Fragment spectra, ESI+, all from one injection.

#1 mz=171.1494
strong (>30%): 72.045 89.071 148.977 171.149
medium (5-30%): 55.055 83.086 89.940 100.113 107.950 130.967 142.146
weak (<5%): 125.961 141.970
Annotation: Ion C9H19N2O+, likely [M+H]+ of C9H18N2O; structure open. Confidence 0.88. Eluted at 150 s.
Peak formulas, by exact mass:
  m/z 171.149 C9H19N2O+ (precursor)
  m/z 100.113 C6H14N+ loss of C3H5NO
  m/z 89.071 C3H9N2O+ loss of C6H10
  m/z 83.086 C6H11+ loss of C3H8N2O
  m/z 72.045 C3H6NO+ loss of C6H13N
  m/z 55.055 C4H7+
Structure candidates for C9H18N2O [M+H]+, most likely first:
  3-Cyclohexyl-1,1-dimethylurea, CN(C)C(=O)NC1CCCCC1 0.49
  none of these 0.51

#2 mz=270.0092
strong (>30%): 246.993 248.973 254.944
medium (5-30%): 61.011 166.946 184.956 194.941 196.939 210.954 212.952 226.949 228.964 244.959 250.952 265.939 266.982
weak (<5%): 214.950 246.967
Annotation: Reads as inorganic or metal-containing ion. Confidence 0.80. Eluted at 57 s.

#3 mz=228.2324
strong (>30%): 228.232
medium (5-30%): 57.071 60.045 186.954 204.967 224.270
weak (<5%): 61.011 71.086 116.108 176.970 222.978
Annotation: Best ion formula, uncertain: C14H30NO+. Eluted at 100 s.

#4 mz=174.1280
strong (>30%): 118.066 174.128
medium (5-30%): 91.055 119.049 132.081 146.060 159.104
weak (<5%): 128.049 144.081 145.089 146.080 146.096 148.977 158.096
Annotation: [M+H]+ of C12H15N, probably 2,2,4-Trimethyl-1,2-dihydroquinoline, CC1=CC(C)(C)Nc2ccccc21. Confidence 0.75. Eluted at 140 s.
Peak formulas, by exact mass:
  m/z 174.128 C12H16N+ (precursor)
  m/z 158.096 C11H12N+ loss of CH4
  m/z 132.081 C9H10N+ loss of C3H6
  m/z 118.066 C8H8N+ loss of C4H8
  m/z 91.055 C7H7+ loss of C5H9N
Structure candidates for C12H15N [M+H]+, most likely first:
  2,2,4-Trimethyl-1,2-dihydroquinoline, CC1=CC(C)(C)Nc2ccccc21 0.75
  none of these 0.25

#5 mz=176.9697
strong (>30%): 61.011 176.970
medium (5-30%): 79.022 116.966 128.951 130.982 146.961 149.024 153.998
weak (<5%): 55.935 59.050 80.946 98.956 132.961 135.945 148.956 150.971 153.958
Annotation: Reads as inorganic or metal-containing ion. Confidence 0.80. Eluted at 49 s.

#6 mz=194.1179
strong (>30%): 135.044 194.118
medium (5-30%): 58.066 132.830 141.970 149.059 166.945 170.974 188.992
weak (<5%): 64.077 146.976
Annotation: Ion C11H16NO2+, likely [M+H]+ of C11H15NO2; structure open. This scan alone may not settle the call. Confidence 0.85. Eluted at 127 s.
Peak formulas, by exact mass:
  m/z 194.118 C11H16NO2+ (precursor)
  m/z 135.044 C8H7O2+ loss of C3H9N
  m/z 58.066 C3H8N+
Structure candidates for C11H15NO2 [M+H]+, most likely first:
  pentyl pyridine-4-carboxylate, CCCCCOC(=O)c1ccncc1 0.23
  none of these 0.77

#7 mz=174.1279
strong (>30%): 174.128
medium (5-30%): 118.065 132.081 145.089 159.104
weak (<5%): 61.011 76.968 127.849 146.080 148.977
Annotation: [M+H]+ of C12H15N, probably 2,2,4-Trimethyl-1,2-dihydroquinoline, CC1=CC(C)(C)Nc2ccccc21. Class: Quinolines and derivatives. Confidence 0.87. Eluted at 63 s.
Peak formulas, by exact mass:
  m/z 174.128 C12H16N+ (precursor)
  m/z 159.104 C11H13N+•
  m/z 145.089 C10H11N+•
  m/z 132.081 C9H10N+ loss of C3H6
  m/z 118.065 C8H8N+ loss of C4H8
Structure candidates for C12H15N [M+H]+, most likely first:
  2,2,4-Trimethyl-1,2-dihydroquinoline, CC1=CC(C)(C)Nc2ccccc21 0.87
  none of these 0.13

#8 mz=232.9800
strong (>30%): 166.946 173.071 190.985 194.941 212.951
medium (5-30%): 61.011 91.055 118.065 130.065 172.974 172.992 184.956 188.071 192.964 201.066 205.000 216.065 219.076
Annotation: Formula: undetermined. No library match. Eluted at 57 s.

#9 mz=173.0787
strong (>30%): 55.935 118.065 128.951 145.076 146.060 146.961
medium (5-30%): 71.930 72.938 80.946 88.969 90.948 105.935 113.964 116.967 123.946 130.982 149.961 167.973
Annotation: Formula: undetermined. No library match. Eluted at 56 s.

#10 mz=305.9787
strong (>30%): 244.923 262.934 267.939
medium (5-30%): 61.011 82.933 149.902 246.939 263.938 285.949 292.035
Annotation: Reads as inorganic or metal-containing ion. Confidence 0.65. Eluted at 50 s.

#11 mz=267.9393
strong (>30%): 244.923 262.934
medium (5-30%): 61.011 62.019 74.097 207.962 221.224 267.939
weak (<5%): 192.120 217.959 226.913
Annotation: Reads as inorganic or metal-containing ion. Confidence 0.65. Eluted at 49 s.

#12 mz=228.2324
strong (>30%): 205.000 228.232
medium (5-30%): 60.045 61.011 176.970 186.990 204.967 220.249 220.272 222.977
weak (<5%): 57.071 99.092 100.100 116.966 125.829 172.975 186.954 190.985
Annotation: Best ion formula, uncertain: C14H30NO+. Eluted at 57 s.

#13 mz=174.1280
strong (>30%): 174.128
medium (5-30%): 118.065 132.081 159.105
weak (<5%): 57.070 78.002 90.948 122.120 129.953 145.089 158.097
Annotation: [M+H]+ of C12H15N, probably 2,2,4-Trimethyl-1,2-dihydroquinoline, CC1=CC(C)(C)Nc2ccccc21. Class: Quinolines and derivatives. Confidence 0.89. Eluted at 109 s.
Peak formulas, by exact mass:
  m/z 174.128 C12H16N+ (precursor)
  m/z 159.105 C11H13N+•
  m/z 158.097 C11H12N+ loss of CH4
  m/z 145.089 C10H11N+•
  m/z 132.081 C9H10N+ loss of C3H6
  m/z 118.065 C8H8N+ loss of C4H8
  m/z 57.070 C4H9+
Structure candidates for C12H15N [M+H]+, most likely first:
  2,2,4-Trimethyl-1,2-dihydroquinoline, CC1=CC(C)(C)Nc2ccccc21 0.89
  none of these 0.11

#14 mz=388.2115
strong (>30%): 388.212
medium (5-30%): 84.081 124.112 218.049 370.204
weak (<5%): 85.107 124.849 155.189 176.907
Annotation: Best ion formula, uncertain: C22H30NO5+. This scan alone may not settle the call. Eluted at 124 s.

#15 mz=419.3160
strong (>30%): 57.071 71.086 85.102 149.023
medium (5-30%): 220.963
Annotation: Ion C26H43O4+, likely [M+H]+ of C26H42O4; structure open. Confidence 0.98. Eluted at 135 s.
Peak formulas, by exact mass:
  m/z 149.023 C8H5O3+
  m/z 85.102 C6H13+
  m/z 71.086 C5H11+
  m/z 57.071 C4H9+
Structure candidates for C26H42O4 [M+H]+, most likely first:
  Diisononyl phthalate, CC(C)CCCCCCOC(=O)c1ccccc1C(=O)OCCCCCCC(C)C 0.30
  Bis(3,5,5-trimethylhexyl) phthalate, CC(CCOC(=O)c1ccccc1C(=O)OCCC(C)CC(C)(C)C)CC(C)(C)C 0.05
  bis(2,4-dimethylheptyl) benzene-1,2-dicarboxylate, CCCC(C)CC(C)COC(=O)c1ccccc1C(=O)OCC(C)CC(C)CCC 0.03
  none of these 0.62

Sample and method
Mass spectrometer: Q Exactive HF
Preparation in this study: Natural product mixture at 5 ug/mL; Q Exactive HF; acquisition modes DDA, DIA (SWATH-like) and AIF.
Material: mixture of natural product standards
Method: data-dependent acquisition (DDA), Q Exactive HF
Dose: 5 ug/mL
Run type: standard
Study: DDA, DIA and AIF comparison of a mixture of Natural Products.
